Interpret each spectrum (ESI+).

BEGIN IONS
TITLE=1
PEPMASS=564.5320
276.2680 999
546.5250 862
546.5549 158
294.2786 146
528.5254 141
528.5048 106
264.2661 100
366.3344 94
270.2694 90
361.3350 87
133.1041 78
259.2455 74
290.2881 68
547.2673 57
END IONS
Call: Tentatively the lipid Cer 36:2;O2 (C36H69NO3, [M+H]+). This scan alone may not settle the call. (p = 0.57). Retention time: 11.3 min.
Peak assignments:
  546.5250: C36H68NO2+
  366.3344: C23H44NO2+
  294.2786: C19H36NO+
  276.2680: C19H34N+

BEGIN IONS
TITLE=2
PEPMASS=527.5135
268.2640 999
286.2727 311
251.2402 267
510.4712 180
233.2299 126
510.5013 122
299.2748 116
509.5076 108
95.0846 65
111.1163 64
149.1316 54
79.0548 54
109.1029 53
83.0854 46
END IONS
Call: Best ion formula, uncertain: C32H67N2O3+. This scan alone may not settle the call. (p = 0.78). Retention time: 11.3 min.
Peak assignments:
  509.5076: C32H65N2O2+
  286.2727: C17H36NO2+
  268.2640: C17H34NO+
  149.1316: C11H17+
  111.1163: C8H15+
  95.0846: C7H11+
  83.0854: C6H11+
  79.0548: C6H7+

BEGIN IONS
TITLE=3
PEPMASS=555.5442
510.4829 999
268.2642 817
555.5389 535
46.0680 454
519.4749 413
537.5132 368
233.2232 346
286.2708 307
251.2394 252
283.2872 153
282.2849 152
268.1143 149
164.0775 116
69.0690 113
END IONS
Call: Fragments with one fitting formula: 69.0690 C5H9+. Formula: undetermined. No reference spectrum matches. Retention time: 11.3 min.

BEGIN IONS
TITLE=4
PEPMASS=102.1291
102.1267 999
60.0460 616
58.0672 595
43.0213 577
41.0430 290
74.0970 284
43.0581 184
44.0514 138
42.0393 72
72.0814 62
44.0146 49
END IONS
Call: Likely formula C6H15N ([M+H]+, ion C6H16N+). Much of the strong signal is not assigned to this ion. Retention time: 11.1 min.

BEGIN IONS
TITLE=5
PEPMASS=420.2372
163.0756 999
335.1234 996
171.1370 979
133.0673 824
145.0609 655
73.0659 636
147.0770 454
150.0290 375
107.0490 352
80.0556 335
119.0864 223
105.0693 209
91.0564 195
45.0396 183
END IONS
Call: Fragments with one fitting formula: 119.0864 C9H11+, 73.0659 C4H9O+. Formula: undetermined. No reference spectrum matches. Retention time: 11.2 min.

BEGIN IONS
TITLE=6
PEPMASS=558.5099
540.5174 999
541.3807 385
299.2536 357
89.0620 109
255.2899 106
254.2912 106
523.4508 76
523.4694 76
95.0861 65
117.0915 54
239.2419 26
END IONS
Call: Best ion formula, uncertain: C33H68NO5+. Retention time: 11.4 min.

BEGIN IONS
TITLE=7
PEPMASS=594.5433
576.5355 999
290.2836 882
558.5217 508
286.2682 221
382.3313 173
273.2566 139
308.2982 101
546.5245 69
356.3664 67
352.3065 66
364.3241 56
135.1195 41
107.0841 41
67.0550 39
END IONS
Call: Probably Cer 37:2;O3, C37H71NO4, as [M+H]+. (p = 0.87). Retention time: 11.3 min.
Peak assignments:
  576.5355: C37H70NO3+
  558.5217: C37H68NO2+
  546.5245: C36H68NO2+
  382.3313: C23H44NO3+
  364.3241: C23H42NO2+
  290.2836: C20H36N+
  273.2566: C20H33+
  107.0841: C8H11+

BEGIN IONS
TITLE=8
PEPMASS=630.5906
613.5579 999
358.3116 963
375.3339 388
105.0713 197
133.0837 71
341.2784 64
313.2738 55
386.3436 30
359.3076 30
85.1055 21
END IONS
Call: Best ion formula, uncertain: C40H76N3O2+. (p = 0.81). Retention time: 11.2 min.
Peak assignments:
  375.3339: C24H43N2O+
  358.3116: C24H40NO+
  105.0713: C8H9+

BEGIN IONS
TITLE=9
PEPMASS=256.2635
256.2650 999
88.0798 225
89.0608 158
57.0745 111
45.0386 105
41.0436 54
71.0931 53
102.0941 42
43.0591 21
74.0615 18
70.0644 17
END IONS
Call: Ion formula C16H34NO+; adduct and structure open. Retention time: 11.1 min.

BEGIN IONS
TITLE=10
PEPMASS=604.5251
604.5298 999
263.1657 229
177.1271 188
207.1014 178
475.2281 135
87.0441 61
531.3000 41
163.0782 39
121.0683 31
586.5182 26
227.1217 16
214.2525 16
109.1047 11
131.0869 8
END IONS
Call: Best ion formula, uncertain: C38H70NO4+. (p = 0.58). Retention time: 11.3 min.
Peak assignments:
  604.5298: C38H70NO4+ (precursor)
  586.5182: C38H68NO3+
  263.1657: C16H23O3+
  214.2525: C14H32N+
  207.1014: C12H15O3+
  177.1271: C12H17O+
  87.0441: C4H7O2+

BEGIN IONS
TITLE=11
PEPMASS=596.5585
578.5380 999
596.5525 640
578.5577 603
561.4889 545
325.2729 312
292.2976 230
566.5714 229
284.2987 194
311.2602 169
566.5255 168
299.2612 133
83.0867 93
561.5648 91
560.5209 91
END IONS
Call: Fragments with one fitting formula: 83.0867 C6H11+. Formula: undetermined. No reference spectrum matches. Retention time: 11.3 min.

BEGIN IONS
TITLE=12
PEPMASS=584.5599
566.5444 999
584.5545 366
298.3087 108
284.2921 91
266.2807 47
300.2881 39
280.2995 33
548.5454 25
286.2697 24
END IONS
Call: Best ion formula, uncertain: C36H74NO4+. This ion alone may not settle the call. Retention time: 11.2 min.

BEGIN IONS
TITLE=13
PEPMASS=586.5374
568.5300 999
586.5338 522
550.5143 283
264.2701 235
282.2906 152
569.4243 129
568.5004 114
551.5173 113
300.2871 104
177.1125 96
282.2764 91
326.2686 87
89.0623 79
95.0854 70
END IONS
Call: Losses from the precursor: H2O to 568.5300, 2 H2O to 550.5143. Ranked ion formulas (unconfirmed): C35H72NO5+ (56% of fragment height). The first would be C35H71NO5 as [M+H]+. If C35H72NO5+: fragment formulas: 568.5300 C35H70NO4+, 550.5143 C35H68NO3+, 300.2871 C18H38NO2+, 264.2701 C18H34N+, 95.0854 C7H11+. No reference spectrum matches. Retention time: 11.2 min.

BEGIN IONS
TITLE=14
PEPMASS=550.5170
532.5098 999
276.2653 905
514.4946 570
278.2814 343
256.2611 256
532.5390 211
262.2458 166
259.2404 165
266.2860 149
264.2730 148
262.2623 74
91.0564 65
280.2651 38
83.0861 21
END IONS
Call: Best ion formula, uncertain: C35H68NO3+. This scan alone may not settle the call. Retention time: 11.2 min.

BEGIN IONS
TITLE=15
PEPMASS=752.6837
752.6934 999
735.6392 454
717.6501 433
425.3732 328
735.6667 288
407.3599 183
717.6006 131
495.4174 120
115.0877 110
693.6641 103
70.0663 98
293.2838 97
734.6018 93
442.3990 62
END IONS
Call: Best ion formula, uncertain: C45H90N3O5+. (p = 0.54). Retention time: 11.2 min.
Possible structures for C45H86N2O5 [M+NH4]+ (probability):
  21% CCCCCCCCC=CCCCCCCCCCC(=O)OC(CCCCCCCCCCC)CCCCCCCC(=O)NC(CCCN)C(=O)O
  4% CCCCCCCCC=CCCCCCCCCCC(=O)OC(CCCCCCCCCCCCCCCCC)CC(=O)NC(CCCN)C(=O)O (in silico)
  75% not listed
Peak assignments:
  752.6934: C45H90N3O5+ (precursor)
  735.6667: C45H87N2O5+
  717.6501: C45H85N2O4+
  495.4174: C29H55N2O4+
  442.3990: C25H52N3O3+
  425.3732: C25H49N2O3+
  407.3599: C25H47N2O2+
  293.2838: C20H37O+
  115.0877: C5H11N2O+
  70.0663: C4H8N+

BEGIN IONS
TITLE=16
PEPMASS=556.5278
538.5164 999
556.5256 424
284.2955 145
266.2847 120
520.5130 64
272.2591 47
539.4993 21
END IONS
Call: Probably Cer 34:0;O3, C34H69NO4, as [M+H]+. (p = 0.87). Retention time: 11.4 min.
Peak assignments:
  556.5256: C34H70NO4+ (precursor)
  538.5164: C34H68NO3+
  520.5130: C34H66NO2+
  284.2955: C18H38NO+
  272.2591: C16H34NO2+
  266.2847: C18H36N+

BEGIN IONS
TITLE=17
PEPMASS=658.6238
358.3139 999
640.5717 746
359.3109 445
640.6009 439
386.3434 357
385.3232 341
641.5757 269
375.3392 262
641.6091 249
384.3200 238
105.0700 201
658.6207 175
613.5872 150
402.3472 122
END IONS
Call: Best ion formula, uncertain: C40H82NO5+. What was isolated is the M+2 isotope of that ion. Retention time: 11.3 min.

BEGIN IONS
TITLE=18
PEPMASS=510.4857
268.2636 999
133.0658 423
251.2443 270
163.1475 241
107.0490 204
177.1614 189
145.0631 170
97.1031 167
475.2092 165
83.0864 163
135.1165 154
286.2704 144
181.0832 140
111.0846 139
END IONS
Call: Likely formula C32H63NO3 ([M+H]+, ion C32H64NO3+). (p = 0.72). Retention time: 11.3 min.
Peak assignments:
  268.2636: C17H34NO+
  163.1475: C12H19+
  135.1165: C10H15+
  133.0658: C9H9O+
  107.0490: C7H7O+
  83.0864: C6H11+

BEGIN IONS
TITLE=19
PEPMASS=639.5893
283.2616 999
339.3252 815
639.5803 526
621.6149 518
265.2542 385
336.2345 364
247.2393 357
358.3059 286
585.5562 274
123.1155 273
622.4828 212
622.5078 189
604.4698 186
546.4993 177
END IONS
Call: Best ion formula, uncertain: C40H79O5+. This scan alone may not settle the call. (p = 0.78). Retention time: 11.2 min.
Peak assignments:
  585.5562: C40H73O2+
  339.3252: C22H43O2+
  283.2616: C18H35O2+
  265.2542: C18H33O+
  123.1155: C9H15+

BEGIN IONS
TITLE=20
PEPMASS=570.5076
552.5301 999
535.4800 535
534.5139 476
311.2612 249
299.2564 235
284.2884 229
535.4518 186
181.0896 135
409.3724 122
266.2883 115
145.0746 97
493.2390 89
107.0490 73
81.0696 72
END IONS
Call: Best ion formula, uncertain: C34H68NO5+. Much of the strong signal is not assigned to this ion. Retention time: 11.1 min.

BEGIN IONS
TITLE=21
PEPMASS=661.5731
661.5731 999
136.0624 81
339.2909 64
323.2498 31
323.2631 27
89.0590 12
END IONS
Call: Ion formula C40H78NaO5+; adduct and structure open. This ion alone may not settle the call. Retention time: 11.2 min.

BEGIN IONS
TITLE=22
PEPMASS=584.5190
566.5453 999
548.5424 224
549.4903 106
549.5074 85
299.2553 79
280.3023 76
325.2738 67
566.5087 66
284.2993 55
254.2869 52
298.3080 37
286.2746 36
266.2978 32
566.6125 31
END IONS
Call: Ion formula C35H70NO5+; adduct and structure open. Much of the strong signal is not assigned to this ion. Retention time: 11.3 min.

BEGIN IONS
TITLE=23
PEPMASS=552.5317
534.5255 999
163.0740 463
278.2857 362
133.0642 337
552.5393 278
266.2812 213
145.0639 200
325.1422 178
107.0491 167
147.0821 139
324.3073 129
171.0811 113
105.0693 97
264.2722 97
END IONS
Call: Likely formula C35H69NO3 ([M+H]+, ion C35H70NO3+). (p = 0.96). Retention time: 11.3 min.
Peak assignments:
  552.5393: C35H70NO3+ (precursor)
  534.5255: C35H68NO2+
  278.2857: C19H36N+
  133.0642: C9H9O+
  107.0491: C7H7O+
  105.0693: C8H9+

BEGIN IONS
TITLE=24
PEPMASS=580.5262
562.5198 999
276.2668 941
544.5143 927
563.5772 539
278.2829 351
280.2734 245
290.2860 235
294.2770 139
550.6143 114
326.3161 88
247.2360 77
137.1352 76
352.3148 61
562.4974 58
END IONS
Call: Tentatively the lipid Cer 36:2;O3 (C36H69NO4, [M+H]+). (p = 0.53). Retention time: 11.2 min.
Peak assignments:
  562.5198: C36H68NO3+
  294.2770: C19H36NO+
  290.2860: C20H36N+
  278.2829: C19H36N+
  276.2668: C19H34N+

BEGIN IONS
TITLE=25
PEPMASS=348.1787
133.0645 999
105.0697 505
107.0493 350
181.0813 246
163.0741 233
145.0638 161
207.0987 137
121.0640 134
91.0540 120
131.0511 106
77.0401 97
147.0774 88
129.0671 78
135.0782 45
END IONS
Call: Likely formula C19H22O5 ([M+NH4]+, ion C19H26NO5+). (p = 0.75). Retention time: 11.1 min.
Possible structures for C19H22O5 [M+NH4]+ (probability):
  13% OCC(O)COc1ccc(Cc2ccc(OCC3CO3)cc2)cc1
  6% OCC(O)COc1ccccc1Cc1ccccc1OCC1CO1
  5% OCC(O)COc1ccccc1Cc1ccc(OCC2CO2)cc1
  76% not listed
Peak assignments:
  163.0741: C10H11O2+
  145.0638: C10H9O+
  133.0645: C9H9O+
  121.0640: C8H9O+
  107.0493: C7H7O+
  105.0697: C8H9+
  91.0540: C7H7+
  77.0401: C6H5+

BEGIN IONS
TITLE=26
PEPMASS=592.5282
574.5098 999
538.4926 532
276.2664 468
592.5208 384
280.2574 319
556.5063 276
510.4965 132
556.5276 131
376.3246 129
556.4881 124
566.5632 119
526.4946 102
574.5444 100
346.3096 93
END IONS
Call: Ion formula C37H70NO4+; adduct and structure open. (p = 0.99). Retention time: 11.2 min.
Peak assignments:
  556.5063: C37H66NO2+
  376.3246: C24H42NO2+
  346.3096: C23H40NO+
  276.2664: C19H34N+

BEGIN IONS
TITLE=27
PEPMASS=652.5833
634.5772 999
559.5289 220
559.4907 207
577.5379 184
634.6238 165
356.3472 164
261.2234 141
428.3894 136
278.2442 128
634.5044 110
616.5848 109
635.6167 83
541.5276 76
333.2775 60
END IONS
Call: Tentatively the lipid Cer 40:2;O4 (C40H77NO5, [M+H]+). (p = 0.53). Retention time: 11.1 min.
Peak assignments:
  634.5772: C40H76NO4+
  559.5289: C34H71O5+
  333.2775: C22H37O2+
  261.2234: C18H29O+

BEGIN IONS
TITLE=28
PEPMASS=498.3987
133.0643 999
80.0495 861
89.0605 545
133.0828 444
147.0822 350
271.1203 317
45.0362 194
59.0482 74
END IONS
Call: Fragments with one fitting formula: 89.0605 C4H9O2+, 80.0495 C5H6N+, 59.0482 C3H7O+. Formula: undetermined. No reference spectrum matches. Retention time: 11.1 min.

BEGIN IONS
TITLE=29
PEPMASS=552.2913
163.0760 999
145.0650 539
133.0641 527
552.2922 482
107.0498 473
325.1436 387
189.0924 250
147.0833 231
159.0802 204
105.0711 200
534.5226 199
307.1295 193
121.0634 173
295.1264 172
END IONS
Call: Best ion formula, uncertain: C32H42NO7+. (p = 0.80). Retention time: 11.1 min.
Peak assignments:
  552.2922: C32H42NO7+ (precursor)
  325.1436: C20H21O4+
  189.0924: C12H13O2+
  163.0760: C10H11O2+
  159.0802: C11H11O+
  145.0650: C10H9O+
  133.0641: C9H9O+
  121.0634: C8H9O+
  107.0498: C7H7O+
  105.0711: C8H9+

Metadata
Source given for the study: unidentified soil organisms
Instrument: TripleTOF 5600
Run details: method: positive mode, TripleTOF 5600; material: soil
Title: Nitrogen deposition soil samples
